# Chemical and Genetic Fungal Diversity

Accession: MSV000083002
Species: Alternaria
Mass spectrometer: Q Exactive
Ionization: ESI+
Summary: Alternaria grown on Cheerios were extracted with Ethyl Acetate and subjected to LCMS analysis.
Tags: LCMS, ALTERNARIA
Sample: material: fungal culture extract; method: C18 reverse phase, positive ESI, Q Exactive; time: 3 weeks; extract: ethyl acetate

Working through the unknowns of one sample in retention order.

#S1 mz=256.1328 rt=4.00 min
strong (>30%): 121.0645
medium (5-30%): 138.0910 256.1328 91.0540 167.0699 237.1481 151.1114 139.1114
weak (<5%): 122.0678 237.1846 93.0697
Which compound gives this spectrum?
Tentatively N-[2-(4-hydroxyphenyl)ethyl]-2-phenylacetamide, O=C(Cc1ccccc1)NCCc1ccc(O)cc1 (C16H17NO2, [M+H]+).
Structure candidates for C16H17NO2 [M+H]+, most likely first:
N-[2-(4-hydroxyphenyl)ethyl]-2-phenylacetamide, O=C(Cc1ccccc1)NCCc1ccc(O)cc1, p=0.63
not listed, p=0.37

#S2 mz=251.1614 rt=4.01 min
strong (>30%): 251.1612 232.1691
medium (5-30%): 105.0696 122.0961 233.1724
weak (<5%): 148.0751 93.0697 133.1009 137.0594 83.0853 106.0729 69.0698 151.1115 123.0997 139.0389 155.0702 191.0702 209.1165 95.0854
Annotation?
Ion formula probably C13H24NaO3+. This ion alone may not settle the call.

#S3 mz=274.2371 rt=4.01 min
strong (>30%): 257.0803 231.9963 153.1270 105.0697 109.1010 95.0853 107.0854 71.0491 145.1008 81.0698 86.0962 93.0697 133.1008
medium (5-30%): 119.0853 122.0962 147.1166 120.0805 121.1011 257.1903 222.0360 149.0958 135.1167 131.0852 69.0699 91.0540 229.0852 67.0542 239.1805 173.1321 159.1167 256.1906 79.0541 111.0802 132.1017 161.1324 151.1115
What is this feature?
Small ions: 132.1017 C6H14NO2+, 86.0962 C5H12N+, 71.0491 C4H7O+, 69.0699 C5H9+, 67.0542 C5H7+.

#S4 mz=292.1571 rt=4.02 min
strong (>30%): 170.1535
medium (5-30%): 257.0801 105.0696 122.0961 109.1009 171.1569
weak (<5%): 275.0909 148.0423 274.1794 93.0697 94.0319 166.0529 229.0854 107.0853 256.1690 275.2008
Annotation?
Small ions: 170.1535 C10H20NO+, 122.0961 C8H12N+, 109.1009 C8H13+, 105.0696 C8H9+. Tentative formulas, best first: C13H26NO4S+, score 0.45.

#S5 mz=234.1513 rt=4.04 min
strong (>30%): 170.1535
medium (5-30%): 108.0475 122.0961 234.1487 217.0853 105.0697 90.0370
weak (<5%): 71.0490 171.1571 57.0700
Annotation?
Assigned ions: 170.1535 C10H20NO+, 122.0961 C8H12N+, 108.0475 C3H10NOS+, 105.0697 C8H9+. Ion C11H24NO2S+, likely [M+H]+ of C11H23NO2S; structure open.

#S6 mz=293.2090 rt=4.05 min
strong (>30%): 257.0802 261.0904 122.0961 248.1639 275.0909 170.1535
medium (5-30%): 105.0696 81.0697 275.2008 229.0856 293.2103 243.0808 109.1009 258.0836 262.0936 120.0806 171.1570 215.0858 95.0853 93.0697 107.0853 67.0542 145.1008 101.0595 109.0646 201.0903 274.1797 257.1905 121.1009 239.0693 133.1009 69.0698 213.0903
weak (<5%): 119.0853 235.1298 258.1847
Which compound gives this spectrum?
Small ions: 170.1535 C10H20NO+, 109.1009 C8H13+, 105.0696 C8H9+, 95.0853 C7H11+, 81.0697 C6H9+.

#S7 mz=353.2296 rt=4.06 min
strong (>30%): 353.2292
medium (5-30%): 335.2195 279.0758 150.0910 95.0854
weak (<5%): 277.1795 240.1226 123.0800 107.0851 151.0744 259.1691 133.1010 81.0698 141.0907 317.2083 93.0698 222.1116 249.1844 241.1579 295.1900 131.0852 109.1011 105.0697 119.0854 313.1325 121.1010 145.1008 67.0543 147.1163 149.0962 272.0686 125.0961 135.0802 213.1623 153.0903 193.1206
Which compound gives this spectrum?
Precursor loses H2O to 335.2195, 2 H2O to 317.2083. Small ions: 150.0910 C9H12NO+, 133.1010 C10H13+, 123.0800 C8H11O+, 107.0851 C8H11+, 95.0854 C7H11+.

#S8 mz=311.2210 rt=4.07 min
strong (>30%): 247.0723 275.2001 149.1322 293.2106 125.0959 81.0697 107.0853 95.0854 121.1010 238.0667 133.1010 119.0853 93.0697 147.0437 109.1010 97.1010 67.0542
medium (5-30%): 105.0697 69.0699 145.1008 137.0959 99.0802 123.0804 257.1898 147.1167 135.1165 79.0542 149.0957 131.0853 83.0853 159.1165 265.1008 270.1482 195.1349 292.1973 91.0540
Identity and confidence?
Precursor loses H2O to 293.2106, 2 H2O to 275.2001, 3 H2O to 257.1898. Composition C18H31O4+; not identified further.

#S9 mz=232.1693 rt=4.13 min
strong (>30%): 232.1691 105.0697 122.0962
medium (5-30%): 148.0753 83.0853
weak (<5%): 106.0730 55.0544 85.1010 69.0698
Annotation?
Ion C15H22NO+, likely [M+H]+ of C15H21NO; structure open.
Structure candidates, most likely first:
CCCCC(O)CC(=O)NCCc1ccccc1 as [M+H-H2O]+ (in silico), p=0.11
CCCCC=CC(=O)NCCc1ccccc1 as [M+H]+ (in silico), p=0.10
not listed, p=0.79

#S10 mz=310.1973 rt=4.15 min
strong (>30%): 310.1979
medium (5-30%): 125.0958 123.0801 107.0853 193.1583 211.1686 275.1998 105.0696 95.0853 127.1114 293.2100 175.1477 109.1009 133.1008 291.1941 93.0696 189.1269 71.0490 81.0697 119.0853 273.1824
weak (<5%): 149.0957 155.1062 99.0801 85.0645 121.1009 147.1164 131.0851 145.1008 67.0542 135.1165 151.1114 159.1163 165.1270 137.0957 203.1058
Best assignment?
Small ions: 127.1114 C8H15O+, 125.0958 C8H13O+, 107.0853 C8H11+, 105.0696 C8H9+, 95.0853 C7H11+.

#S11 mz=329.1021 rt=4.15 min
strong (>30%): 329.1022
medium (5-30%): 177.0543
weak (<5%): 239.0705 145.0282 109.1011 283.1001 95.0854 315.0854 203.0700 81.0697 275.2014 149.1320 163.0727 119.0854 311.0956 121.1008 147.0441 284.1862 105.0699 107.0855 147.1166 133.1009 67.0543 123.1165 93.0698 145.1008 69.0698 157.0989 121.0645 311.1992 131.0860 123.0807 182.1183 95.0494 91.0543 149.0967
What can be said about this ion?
Tentative formulas, best first: C18H17O6+, score 0.56. Assuming C18H17O6+: assigned ions: 239.0705 C15H11O3+, 177.0543 C10H9O3+, 145.0282 C9H5O2+.

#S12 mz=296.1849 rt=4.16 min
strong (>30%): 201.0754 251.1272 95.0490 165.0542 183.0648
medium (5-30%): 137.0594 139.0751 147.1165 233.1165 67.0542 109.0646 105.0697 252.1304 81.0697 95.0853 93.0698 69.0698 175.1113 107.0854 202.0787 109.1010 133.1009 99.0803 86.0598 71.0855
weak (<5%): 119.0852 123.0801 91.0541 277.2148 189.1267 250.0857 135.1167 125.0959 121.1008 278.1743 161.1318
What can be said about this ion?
Precursor loses C2H7N to 251.1272. Fragment formulas: 251.1272 C14H19O4+, 183.0648 C9H11O4+, 165.0542 C9H9O3+, 95.0490 C6H7O+. Ion C16H26NO4+, likely [M+NH4]+ of C16H22O4; structure open.

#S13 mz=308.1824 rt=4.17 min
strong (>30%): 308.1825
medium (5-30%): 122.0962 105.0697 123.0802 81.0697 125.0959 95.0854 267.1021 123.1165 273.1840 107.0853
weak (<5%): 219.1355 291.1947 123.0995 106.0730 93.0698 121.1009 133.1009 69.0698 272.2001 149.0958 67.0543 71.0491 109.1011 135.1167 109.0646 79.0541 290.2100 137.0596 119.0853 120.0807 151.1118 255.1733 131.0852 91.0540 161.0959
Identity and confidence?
Ion formula probably C15H27NNaO4+. This ion alone may not settle the call.

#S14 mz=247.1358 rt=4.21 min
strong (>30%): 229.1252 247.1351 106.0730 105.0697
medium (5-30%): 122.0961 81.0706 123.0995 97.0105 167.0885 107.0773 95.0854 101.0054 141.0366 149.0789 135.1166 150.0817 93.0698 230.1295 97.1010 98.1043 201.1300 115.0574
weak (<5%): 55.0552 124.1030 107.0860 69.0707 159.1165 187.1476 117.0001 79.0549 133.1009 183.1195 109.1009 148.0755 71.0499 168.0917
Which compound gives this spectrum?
Precursor loses H2O to 229.1252. Main product ions: 229.1252 C12H21O2S+, 105.0697 C8H9+. Ion formula probably C12H23O3S+.

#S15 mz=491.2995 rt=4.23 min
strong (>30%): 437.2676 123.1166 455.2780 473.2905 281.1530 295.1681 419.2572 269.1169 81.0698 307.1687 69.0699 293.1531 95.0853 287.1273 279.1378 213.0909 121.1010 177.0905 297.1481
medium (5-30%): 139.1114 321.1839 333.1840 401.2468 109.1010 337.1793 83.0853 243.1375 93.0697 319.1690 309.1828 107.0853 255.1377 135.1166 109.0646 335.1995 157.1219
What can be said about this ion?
Precursor loses 2 H2O to 455.2780, 3 H2O to 437.2676. Peaks explained: 437.2676 C28H37O4+, 123.1166 C9H15+. Ion formula probably C28H43O7+.

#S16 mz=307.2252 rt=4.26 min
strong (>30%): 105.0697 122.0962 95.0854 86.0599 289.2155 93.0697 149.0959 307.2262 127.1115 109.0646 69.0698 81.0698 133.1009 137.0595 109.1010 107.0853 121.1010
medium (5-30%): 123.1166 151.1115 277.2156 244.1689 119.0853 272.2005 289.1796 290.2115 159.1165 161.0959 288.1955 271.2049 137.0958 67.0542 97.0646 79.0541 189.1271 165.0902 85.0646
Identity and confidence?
Precursor loses H2O to 289.2155, CH2O to 277.2156, 2 H2O to 271.2049. Main product ions: 289.2155 C19H29O2+, 105.0697 C8H9+, 95.0854 C7H11+. Ion C19H31O3+, likely [M+H]+ of C19H30O3; structure open.
Structure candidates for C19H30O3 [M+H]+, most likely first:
Oxandrolone, CC12COC(=O)CC1CCC1C2CCC2(C)C1CCC2(C)O, p=0.14
CC1(O)CCCC2(C)C1CCC13CC(CCC12)C(C(=O)O)C3, p=0.03
not listed, p=0.83
